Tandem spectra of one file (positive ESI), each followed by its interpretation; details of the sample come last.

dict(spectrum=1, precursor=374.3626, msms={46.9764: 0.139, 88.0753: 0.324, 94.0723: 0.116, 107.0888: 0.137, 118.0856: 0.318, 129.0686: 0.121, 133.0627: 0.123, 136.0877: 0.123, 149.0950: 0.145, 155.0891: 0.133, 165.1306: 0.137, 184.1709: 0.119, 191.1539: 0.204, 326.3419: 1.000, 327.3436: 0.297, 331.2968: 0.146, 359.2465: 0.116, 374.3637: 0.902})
Ion formula probably C22H48NO3+. Eluted at 395 s.

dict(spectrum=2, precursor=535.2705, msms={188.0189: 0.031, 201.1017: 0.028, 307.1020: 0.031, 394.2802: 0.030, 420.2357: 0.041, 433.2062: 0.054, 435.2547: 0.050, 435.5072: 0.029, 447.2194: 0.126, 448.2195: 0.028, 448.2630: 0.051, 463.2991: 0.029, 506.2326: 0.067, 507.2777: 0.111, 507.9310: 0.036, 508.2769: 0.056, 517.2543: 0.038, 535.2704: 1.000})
Mass differences fit CO to 507.2777. Eluted at 499 s.

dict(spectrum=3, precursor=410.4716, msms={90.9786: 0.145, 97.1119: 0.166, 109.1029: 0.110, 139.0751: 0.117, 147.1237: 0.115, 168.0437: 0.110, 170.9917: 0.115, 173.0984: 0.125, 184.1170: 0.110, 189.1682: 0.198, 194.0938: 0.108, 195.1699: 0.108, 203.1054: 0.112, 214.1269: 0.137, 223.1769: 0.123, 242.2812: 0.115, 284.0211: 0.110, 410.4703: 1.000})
Ion formula probably C28H60N+. Much of the strong signal is not assigned to this ion. Eluted at 501 s.

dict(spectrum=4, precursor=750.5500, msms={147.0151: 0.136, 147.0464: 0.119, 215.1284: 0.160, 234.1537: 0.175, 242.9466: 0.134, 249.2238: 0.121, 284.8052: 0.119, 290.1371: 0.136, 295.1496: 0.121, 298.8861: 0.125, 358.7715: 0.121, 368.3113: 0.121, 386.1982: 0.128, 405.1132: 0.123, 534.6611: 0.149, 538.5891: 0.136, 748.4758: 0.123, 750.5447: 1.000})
The ion is C41H77NNaO9+. This ion alone may not settle the call. Eluted at 576 s.

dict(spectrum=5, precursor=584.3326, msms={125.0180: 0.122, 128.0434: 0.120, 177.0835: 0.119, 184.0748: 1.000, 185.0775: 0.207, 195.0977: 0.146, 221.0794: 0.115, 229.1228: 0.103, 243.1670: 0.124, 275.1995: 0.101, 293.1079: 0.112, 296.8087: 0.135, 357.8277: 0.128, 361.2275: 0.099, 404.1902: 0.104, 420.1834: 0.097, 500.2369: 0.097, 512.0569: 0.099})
Ion formula probably C30H51NO8P+. A better scan would help confirm this. Eluted at 323 s.
Peaks:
500.2369 = C24H39NO8P+
275.1995 = C18H27O2+
229.1228 = C15H17O2+
221.0794 = C12H13O4+

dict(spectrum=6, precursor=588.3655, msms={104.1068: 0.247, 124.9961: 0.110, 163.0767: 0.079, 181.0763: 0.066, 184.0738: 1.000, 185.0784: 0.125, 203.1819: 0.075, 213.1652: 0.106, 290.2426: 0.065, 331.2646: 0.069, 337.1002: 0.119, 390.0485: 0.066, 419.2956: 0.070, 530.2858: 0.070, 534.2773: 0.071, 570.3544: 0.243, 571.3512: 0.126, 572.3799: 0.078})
C30H55NO8P+; most likely C30H54NO8P as [M+H]+. No structure assigned. Class: Glycerophospholipids. Eluted at 345 s.
Peaks:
570.3544 = C30H53NO7P+
530.2858 = C26H45NO8P+
331.2646 = C22H35O2+
213.1652 = C16H21+
184.0738 = C5H15NO4P+
163.0767 = C10H11O2+
104.1068 = C5H14NO+

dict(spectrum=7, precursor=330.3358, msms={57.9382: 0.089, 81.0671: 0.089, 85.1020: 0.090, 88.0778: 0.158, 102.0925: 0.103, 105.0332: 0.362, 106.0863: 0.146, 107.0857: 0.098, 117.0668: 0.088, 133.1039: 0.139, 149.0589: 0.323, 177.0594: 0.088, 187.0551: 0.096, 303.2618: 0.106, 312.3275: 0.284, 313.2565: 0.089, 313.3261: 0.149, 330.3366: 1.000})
Ion formula probably C20H44NO2+. Eluted at 359 s.

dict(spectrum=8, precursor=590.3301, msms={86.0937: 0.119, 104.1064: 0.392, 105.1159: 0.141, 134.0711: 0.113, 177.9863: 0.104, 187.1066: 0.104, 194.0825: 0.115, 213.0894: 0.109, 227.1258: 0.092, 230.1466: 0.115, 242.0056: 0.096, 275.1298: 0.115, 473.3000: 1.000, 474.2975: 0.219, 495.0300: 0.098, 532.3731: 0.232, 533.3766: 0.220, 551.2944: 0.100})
Small ions: 104.1064 C5H14NO+. Often a marker: 104.1064 (choline); isomers are possible. Eluted at 441 s.

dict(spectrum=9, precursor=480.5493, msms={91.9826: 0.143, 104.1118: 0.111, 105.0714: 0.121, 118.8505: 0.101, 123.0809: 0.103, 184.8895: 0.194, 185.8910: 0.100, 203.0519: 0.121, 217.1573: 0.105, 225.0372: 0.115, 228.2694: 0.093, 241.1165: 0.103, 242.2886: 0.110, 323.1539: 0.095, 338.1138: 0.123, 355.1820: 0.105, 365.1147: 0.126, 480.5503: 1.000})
Ion formula probably C33H70N+. Much of the strong signal is not assigned to this ion. Eluted at 565 s.

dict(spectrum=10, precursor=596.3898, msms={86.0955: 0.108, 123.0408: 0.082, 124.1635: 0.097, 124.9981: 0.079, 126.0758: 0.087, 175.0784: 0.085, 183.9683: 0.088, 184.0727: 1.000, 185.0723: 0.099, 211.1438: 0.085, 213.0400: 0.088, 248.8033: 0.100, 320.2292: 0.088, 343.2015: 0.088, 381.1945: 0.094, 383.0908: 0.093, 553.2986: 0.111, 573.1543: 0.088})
Tentatively the lipid PC 21:0;O (C29H58NO9P, [M+H]+). Eluted at 410 s.
Peaks:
213.0400 = C9H9O6+
184.0727 = C5H15NO4P+
86.0955 = C5H12N+

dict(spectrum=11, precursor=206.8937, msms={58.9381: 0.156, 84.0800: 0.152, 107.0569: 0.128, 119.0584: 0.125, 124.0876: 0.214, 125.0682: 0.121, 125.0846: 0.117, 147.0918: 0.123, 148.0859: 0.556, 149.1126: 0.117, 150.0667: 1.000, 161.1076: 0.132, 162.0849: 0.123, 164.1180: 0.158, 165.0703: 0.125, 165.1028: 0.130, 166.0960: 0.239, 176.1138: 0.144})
No confident match or formula. Eluted at 695 s.

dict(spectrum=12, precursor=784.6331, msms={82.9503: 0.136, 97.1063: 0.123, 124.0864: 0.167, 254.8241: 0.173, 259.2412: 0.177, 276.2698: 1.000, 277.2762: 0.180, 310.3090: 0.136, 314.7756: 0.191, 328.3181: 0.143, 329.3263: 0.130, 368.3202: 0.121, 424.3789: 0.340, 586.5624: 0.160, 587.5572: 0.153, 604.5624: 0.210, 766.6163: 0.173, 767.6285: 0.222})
Ion formula probably C45H86NO9+. Eluted at 681 s.
Peaks:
766.6163 = C45H84NO8+
604.5624 = C39H74NO3+
424.3789 = C26H50NO3+
310.3090 = C20H40NO+
276.2698 = C19H34N+
259.2412 = C19H31+

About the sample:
Organism: Porites
Acquired on: maXis
Study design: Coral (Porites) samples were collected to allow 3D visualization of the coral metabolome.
Material: coral tissue
Data set: 3D Coral Metabolomics
